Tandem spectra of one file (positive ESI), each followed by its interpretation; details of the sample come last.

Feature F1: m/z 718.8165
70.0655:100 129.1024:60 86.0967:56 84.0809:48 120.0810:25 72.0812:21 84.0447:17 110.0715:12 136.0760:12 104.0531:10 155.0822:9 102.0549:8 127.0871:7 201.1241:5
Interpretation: Low-mass fragments fit 136.0760 C8H10NO+, 129.1024 C6H13N2O+, 127.0871 C6H11N2O+, 120.0810 C8H10N+, 110.0715 C5H8N3+, 102.0549 C4H8NO2+, 86.0967 C5H12N+, 84.0809 C5H10N+, 84.0447 C4H6NO+, 72.0812 C4H10N+, 70.0655 C4H8N+. Often a marker: 120.0810 (phenylalanine immonium), 86.0967 (leucine or isoleucine immonium), 84.0809 (lysine or pipecolate immonium); isomers are possible. Retention 3.6 min.

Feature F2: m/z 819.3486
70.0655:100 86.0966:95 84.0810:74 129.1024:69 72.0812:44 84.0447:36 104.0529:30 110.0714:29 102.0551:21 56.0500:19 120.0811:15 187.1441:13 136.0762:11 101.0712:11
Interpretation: Low-mass fragments fit 136.0762 C8H10NO+, 129.1024 C6H13N2O+, 120.0811 C8H10N+, 110.0714 C5H8N3+, 102.0551 C4H8NO2+, 101.0712 C4H9N2O+, 86.0966 C5H12N+, 84.0810 C5H10N+, 84.0447 C4H6NO+, 72.0812 C4H10N+, 70.0655 C4H8N+, 56.0500 C3H6N+. Often a marker: 110.0714 (histidine immonium), 86.0966 (leucine or isoleucine immonium), 84.0810 (lysine or pipecolate immonium); isomers are possible. Retention 3.7 min.

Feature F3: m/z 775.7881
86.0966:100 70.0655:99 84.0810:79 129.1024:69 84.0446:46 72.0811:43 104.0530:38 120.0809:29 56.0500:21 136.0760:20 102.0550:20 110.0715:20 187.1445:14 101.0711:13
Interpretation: Low-mass fragments fit 136.0760 C8H10NO+, 129.1024 C6H13N2O+, 120.0809 C8H10N+, 110.0715 C5H8N3+, 102.0550 C4H8NO2+, 101.0711 C4H9N2O+, 86.0966 C5H12N+, 84.0810 C5H10N+, 84.0446 C4H6NO+, 72.0811 C4H10N+, 70.0655 C4H8N+, 56.0500 C3H6N+. Often a marker: 136.0760 (tyrosine immonium), 120.0809 (phenylalanine immonium), 110.0715 (histidine immonium); isomers are possible. Retention 3.7 min.

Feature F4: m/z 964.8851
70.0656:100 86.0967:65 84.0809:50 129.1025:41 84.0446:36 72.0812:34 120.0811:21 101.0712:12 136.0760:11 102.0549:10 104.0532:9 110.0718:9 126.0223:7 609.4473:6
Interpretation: Low-mass fragments fit 136.0760 C8H10NO+, 129.1025 C6H13N2O+, 120.0811 C8H10N+, 102.0549 C4H8NO2+, 101.0712 C4H9N2O+, 86.0967 C5H12N+, 84.0809 C5H10N+, 84.0446 C4H6NO+, 72.0812 C4H10N+, 70.0656 C4H8N+. Often a marker: 120.0811 (phenylalanine immonium), 86.0967 (leucine or isoleucine immonium), 84.0809 (lysine or pipecolate immonium); isomers are possible. Retention 3.7 min.

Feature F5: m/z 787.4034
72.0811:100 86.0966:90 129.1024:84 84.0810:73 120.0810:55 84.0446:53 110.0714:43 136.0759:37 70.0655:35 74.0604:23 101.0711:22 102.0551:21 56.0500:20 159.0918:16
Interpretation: Low-mass fragments fit 159.0918 C10H11N2+, 136.0759 C8H10NO+, 129.1024 C6H13N2O+, 120.0810 C8H10N+, 110.0714 C5H8N3+, 102.0551 C4H8NO2+, 101.0711 C4H9N2O+, 86.0966 C5H12N+, 84.0810 C5H10N+, 84.0446 C4H6NO+, 74.0604 C3H8NO+, 72.0811 C4H10N+, 70.0655 C4H8N+, 56.0500 C3H6N+. Often a marker: 159.0918 (tryptophan immonium), 136.0759 (tyrosine immonium), 120.0810 (phenylalanine immonium); isomers are possible. Retention 3.8 min.

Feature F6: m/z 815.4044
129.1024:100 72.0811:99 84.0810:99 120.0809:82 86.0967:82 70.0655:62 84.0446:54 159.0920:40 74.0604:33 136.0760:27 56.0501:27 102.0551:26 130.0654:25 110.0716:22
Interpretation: Low-mass fragments fit 159.0920 C10H11N2+, 136.0760 C8H10NO+, 130.0654 C9H8N+, 129.1024 C6H13N2O+, 120.0809 C8H10N+, 110.0716 C5H8N3+, 102.0551 C4H8NO2+, 86.0967 C5H12N+, 84.0810 C5H10N+, 84.0446 C4H6NO+, 74.0604 C3H8NO+, 72.0811 C4H10N+, 70.0655 C4H8N+, 56.0501 C3H6N+. Often a marker: 159.0920 (tryptophan immonium), 136.0760 (tyrosine immonium), 130.0654 (indole methylene); isomers are possible. Retention 3.9 min.

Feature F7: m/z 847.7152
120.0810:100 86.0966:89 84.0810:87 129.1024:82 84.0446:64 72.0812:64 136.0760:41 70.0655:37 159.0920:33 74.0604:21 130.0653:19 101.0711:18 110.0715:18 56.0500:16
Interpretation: Low-mass fragments fit 159.0920 C10H11N2+, 136.0760 C8H10NO+, 130.0653 C9H8N+, 129.1024 C6H13N2O+, 120.0810 C8H10N+, 110.0715 C5H8N3+, 101.0711 C4H9N2O+, 86.0966 C5H12N+, 84.0810 C5H10N+, 84.0446 C4H6NO+, 74.0604 C3H8NO+, 72.0812 C4H10N+, 70.0655 C4H8N+, 56.0500 C3H6N+. Often a marker: 159.0920 (tryptophan immonium), 136.0760 (tyrosine immonium), 130.0653 (indole methylene); isomers are possible. Retention 3.9 min.

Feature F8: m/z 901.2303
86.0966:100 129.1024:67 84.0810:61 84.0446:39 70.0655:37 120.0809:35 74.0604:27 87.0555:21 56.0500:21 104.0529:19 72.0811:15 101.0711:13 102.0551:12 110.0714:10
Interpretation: Low-mass fragments fit 129.1024 C6H13N2O+, 120.0809 C8H10N+, 110.0714 C5H8N3+, 102.0551 C4H8NO2+, 101.0711 C4H9N2O+, 87.0555 C3H7N2O+, 86.0966 C5H12N+, 84.0810 C5H10N+, 84.0446 C4H6NO+, 74.0604 C3H8NO+, 72.0811 C4H10N+, 70.0655 C4H8N+, 56.0500 C3H6N+. Often a marker: 120.0809 (phenylalanine immonium), 86.0966 (leucine or isoleucine immonium), 84.0810 (lysine or pipecolate immonium); isomers are possible. Retention 4.0 min.
